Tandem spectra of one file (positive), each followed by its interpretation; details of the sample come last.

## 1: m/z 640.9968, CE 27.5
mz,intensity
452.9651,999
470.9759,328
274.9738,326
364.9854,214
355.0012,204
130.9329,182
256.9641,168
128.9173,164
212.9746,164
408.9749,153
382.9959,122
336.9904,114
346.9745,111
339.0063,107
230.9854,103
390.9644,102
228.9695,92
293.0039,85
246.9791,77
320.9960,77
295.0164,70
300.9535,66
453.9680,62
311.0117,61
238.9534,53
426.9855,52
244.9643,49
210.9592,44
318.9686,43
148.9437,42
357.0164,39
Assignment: Reads as inorganic or metal-containing ion.

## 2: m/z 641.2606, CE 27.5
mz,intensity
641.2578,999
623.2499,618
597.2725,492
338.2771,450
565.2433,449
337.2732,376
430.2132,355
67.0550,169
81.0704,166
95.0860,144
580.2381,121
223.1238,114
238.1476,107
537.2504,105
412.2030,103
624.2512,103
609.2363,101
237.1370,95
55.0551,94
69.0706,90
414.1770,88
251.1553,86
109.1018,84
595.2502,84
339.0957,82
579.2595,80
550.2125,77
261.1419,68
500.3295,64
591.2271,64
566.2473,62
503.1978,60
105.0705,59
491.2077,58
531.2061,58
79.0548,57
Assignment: Losses from the precursor: H2O to 623.2499, CH4O to 609.2363, CO2 to 597.2725. Small ions: 109.1018 C8H13+, 105.0705 C8H9+, 95.0860 C7H11+, 81.0704 C6H9+, 79.0548 C6H7+.

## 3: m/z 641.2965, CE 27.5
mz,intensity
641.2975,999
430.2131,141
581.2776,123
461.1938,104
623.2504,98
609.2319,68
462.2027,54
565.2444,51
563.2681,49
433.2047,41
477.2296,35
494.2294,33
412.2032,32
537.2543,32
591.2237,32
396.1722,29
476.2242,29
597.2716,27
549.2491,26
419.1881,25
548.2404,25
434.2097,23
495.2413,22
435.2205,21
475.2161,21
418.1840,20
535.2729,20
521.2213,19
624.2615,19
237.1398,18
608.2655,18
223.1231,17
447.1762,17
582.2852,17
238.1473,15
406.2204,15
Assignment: Losses from the precursor: C2H4O2 to 581.2776.

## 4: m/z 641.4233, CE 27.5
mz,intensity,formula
70.0659,999,C4H8N+
316.1868,616,C14H26N3O5+
86.0971,469,C5H12N+
72.0816,210,C4H10N+
185.1651,159,C10H21N2O+
213.1598,145,C11H21N2O2+
185.0921,134,C8H13N2O3+
429.2710,112,C20H37N4O6+
157.0974,97,C7H13N2O2+
219.1339,75,C9H19N2O4+
317.1900,48,
326.2438,39,
132.1021,36,
298.1760,33,
Assignment: Best ion formula, uncertain: C31H57N6O8+.

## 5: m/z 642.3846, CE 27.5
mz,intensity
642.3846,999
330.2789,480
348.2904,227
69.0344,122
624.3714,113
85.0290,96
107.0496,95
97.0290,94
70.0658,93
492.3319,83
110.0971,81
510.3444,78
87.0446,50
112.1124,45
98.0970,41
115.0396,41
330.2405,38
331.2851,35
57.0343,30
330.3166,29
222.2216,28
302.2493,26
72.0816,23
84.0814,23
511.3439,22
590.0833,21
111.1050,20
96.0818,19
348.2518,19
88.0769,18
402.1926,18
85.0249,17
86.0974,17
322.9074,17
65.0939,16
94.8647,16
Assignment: Formula candidates: C33H56NO11+ (score 0.89, explains 79%). Under C33H56NO11+: fragment formulas: 511.3439 C32H47O5+, 510.3444 C28H48NO7+, 492.3319 C28H46NO6+, 348.2904 C22H38NO2+, 330.3166 C23H40N+, 330.2789 C22H36NO+, 302.2493 C20H32NO+, 222.2216 C15H28N+, 115.0396 C5H7O3+, 112.1124 C7H14N+, 110.0971 C7H12N+, 107.0496 C7H7O+, 98.0970 C6H12N+, 97.0290 C5H5O2+, 87.0446 C4H7O2+, 85.0290 C4H5O2+, 84.0814 C5H10N+, 72.0816 C4H10N+, 70.0658 C4H8N+, 69.0344 C4H5O+, 57.0343 C3H5O+. Losses from the precursor: C5H8O4 to 510.3444.

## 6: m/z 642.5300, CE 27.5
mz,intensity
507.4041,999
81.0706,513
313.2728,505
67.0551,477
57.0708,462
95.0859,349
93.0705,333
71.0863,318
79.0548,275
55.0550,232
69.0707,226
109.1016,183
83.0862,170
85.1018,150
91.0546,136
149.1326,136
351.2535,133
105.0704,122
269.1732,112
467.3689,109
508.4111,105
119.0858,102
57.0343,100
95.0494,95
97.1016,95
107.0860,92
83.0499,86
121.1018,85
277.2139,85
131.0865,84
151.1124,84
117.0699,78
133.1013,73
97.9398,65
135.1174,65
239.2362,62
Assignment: Small ions: 151.1124 C10H15O+, 149.1326 C11H17+, 135.1174 C10H15+, 133.1013 C10H13+, 121.1018 C9H13+, 119.0858 C9H11+, 117.0699 C9H9+, 109.1016 C8H13+, 107.0860 C8H11+, 105.0704 C8H9+, 97.1016 C7H13+, 95.0859 C7H11+, 95.0494 C6H7O+, 93.0705 C7H9+, 91.0546 C7H7+, 85.1018 C6H13+, 83.0862 C6H11+, 81.0706 C6H9+, 79.0548 C6H7+.

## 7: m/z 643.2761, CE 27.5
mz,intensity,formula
599.2862,999,C34H39N4O6+
539.2672,391,C32H35N4O4+
567.2610,369,C33H35N4O5+
511.2740,195,C33H37NO4+•
600.2903,169,
496.2466,133,
557.2728,132,
409.2018,114,C25H29O5+
497.2515,103,C27H35N3O6+•
601.2629,102,
611.2458,100,
481.2242,76,C29H29N4O3+
423.2203,70,
81.0706,67,C6H9+
581.2771,66,C34H37N4O5+
625.2649,65,
512.2780,63,
467.2067,62,C27H31O7+
367.1962,55,
583.2545,54,C33H35N4O6+
67.0550,53,C5H7+
524.2444,53,C33H34NO5+
443.2176,52,C24H31N2O6+
451.2158,52,
540.2640,51,
163.0386,49,C9H7O3+
318.1609,49,C20H20N3O+
107.0856,47,C8H11+
365.1837,47,C17H25N4O5+
503.2364,45,
69.0707,42,C5H9+
393.1694,42,
395.2270,42,
290.1667,41,C19H20N3+
89.0602,40,
421.2066,39,
Assignment: C35H39N4O8+; most likely C35H38N4O8 as [M+H]+. No structure assigned.

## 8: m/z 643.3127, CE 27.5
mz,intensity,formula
599.3226,999,C35H43N4O5+
567.2961,257,C34H39N4O4+
600.3259,141,
511.2716,139,C31H35N4O3+
465.2289,122,
407.2250,83,
409.2018,83,C25H29O5+
583.2914,77,C34H39N4O5+
423.2197,66,C27H27N4O+
643.3150,66,C36H43N4O7+ (precursor)
421.2403,64,C28H29N4+
495.2791,61,
377.1757,55,
569.2739,50,
391.1925,49,
479.2466,45,
568.3011,43,
584.3000,42,
406.2160,39,
393.2106,38,
392.2000,37,
379.1917,36,
405.2084,36,
537.2502,35,
Assignment: Best ion formula, uncertain: C36H43N4O7+.

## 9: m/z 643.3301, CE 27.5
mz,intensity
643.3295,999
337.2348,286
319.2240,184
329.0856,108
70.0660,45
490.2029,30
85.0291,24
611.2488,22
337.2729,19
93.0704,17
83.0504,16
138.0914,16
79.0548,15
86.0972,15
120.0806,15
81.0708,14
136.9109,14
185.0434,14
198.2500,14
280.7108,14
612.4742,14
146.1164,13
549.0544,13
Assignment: Losses from the precursor: C12H20O10 to 319.2240. Small ions: 138.0914 C8H12NO+, 120.0806 C8H10N+, 93.0704 C7H9+, 85.0291 C4H5O2+, 79.0548 C6H7+.

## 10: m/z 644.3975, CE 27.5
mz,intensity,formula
129.1024,999,C6H13N2O+
84.0814,728,C5H10N+
72.0816,670,C4H10N+
644.3973,261,C29H54N7O9+ (precursor)
229.1183,228,C10H17N2O4+
228.1707,204,C11H22N3O2+
201.1235,199,C9H17N2O3+
569.3654,148,C27H49N6O7+
317.2186,118,C14H29N4O4+
102.0554,110,C4H8NO2+
416.2871,101,C19H38N5O5+
328.1863,83,
55.0551,69,C4H7+
456.2818,64,C21H38N5O6+
86.0971,56,C5H12N+
84.0451,54,C4H6NO+
551.3543,40,
56.0503,31,
Assignment: C29H54N7O9+; most likely C29H53N7O9 as [M+H]+. No structure assigned.

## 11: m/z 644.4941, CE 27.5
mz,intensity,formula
89.0603,999,C4H9O2+
133.0861,481,C6H13O3+
57.0708,334,C4H9+
71.0863,262,C5H11+
177.1121,204,C8H17O4+
85.1018,173,C6H13+
87.0447,82,C4H7O2+
73.0656,74,C4H9O+
257.2475,74,C16H33O2+
117.0913,70,C6H13O2+
221.1385,43,C10H21O5+
99.1173,40,C7H15+
97.1017,36,
169.1956,35,
627.4669,35,
301.2726,34,
69.0707,33,
525.2520,32,
585.2698,32,
Assignment: [M+NH4]+ of C32H66O11; a weak lead is CCCCCCCCCCCCOCCOCCOCCOCCOCCOCCOCCOCCOCCOCCO or something close to it. Likely class: Organooxygen compounds.
Candidates for C32H66O11 [M+NH4]+, with the chance of each: CCCCCCCCCCCCOCCOCCOCCOCCOCCOCCOCCOCCOCCOCCO: 0.53; none of these: 0.47

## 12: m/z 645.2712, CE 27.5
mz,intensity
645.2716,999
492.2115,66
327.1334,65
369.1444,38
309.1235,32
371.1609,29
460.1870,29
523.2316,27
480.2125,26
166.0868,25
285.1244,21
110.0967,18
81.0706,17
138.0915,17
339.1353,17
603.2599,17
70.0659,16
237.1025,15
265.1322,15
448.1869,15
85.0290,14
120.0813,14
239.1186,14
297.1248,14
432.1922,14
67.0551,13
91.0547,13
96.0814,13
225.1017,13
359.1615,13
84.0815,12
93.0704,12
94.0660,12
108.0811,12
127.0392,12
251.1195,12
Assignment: Small ions: 166.0868 C9H12NO2+, 138.0915 C8H12NO+, 127.0392 C6H7O3+, 120.0813 C8H10N+, 110.0967 C7H12N+, 108.0811 C7H10N+, 96.0814 C6H10N+, 93.0704 C7H9+, 91.0547 C7H7+, 85.0290 C4H5O2+.

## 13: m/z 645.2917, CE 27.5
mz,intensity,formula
645.2916,999,C35H41N4O8+ (precursor)
499.2342,106,
525.2499,94,
261.1389,67,C18H17N2+
585.2706,66,C33H37N4O6+
425.1977,61,
513.2510,59,C30H33N4O4+
613.2671,59,C34H37N4O7+
627.2816,43,C35H39N4O7+
89.0604,41,
439.2143,41,C27H27N4O2+
279.1488,37,
586.2748,33,
249.1389,28,C17H17N2+
481.2248,27,C29H29N4O3+
526.2512,24,
484.2080,23,C25H30N3O7+
237.1381,22,
365.1762,22,
471.2397,22,
133.0861,21,
369.2081,21,C24H25N4+
437.1960,21,C26H29O6+
236.1304,19,C16H16N2+•
379.1932,19,C25H23N4+
557.2766,19,C32H37N4O5+
251.1543,18,C17H19N2+
173.0711,17,C10H9N2O+
456.2138,17,C24H30N3O6+
500.2360,17,
466.2015,16,C30H28NO4+
596.2437,16,
233.0909,15,
262.1473,15,C18H18N2+•
397.2029,15,
539.2661,15,
Assignment: Best ion formula, uncertain: C35H41N4O8+.

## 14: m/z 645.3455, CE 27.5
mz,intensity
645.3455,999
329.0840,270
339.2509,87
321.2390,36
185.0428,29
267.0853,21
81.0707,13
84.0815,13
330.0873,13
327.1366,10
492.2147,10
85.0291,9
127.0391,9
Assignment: Losses from the precursor: C12H20O10 to 321.2390.

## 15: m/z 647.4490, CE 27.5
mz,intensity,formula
647.4493,999,C36H64NaO8+ (precursor)
335.1829,195,C17H28NaO5+
391.2085,75,
57.0708,42,C4H9+
81.0706,31,C6H9+
137.0598,29,C8H9O2+
71.0862,21,C5H11+
69.0707,17,C5H9+
85.1019,17,C6H13+
67.0551,16,C5H7+
57.0342,15,C3H5O+
336.1882,13,
83.0862,12,C6H11+
95.0864,12,C7H11+
313.2745,10,C19H37O3+
93.0702,8,C7H9+
109.1014,8,C8H13+
111.0441,8,C6H7O2+
55.0551,7,
79.0549,7,
149.1327,7,
327.8461,7,
119.0856,6,
121.1018,6,
347.9411,6,
396.3746,6,
Assignment: C36H64NaO8+; most likely C36H64O8 as [M+Na]+. No structure assigned.

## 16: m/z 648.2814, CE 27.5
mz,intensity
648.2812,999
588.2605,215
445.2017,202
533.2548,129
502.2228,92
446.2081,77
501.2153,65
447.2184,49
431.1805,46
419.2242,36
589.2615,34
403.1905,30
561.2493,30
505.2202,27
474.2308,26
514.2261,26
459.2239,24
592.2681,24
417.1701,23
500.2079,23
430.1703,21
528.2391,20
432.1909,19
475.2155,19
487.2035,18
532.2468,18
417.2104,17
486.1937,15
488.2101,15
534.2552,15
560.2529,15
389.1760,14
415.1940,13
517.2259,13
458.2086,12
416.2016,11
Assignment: Losses from the precursor: C2H4O2 to 588.2605, C8H13NO5 to 445.2017.
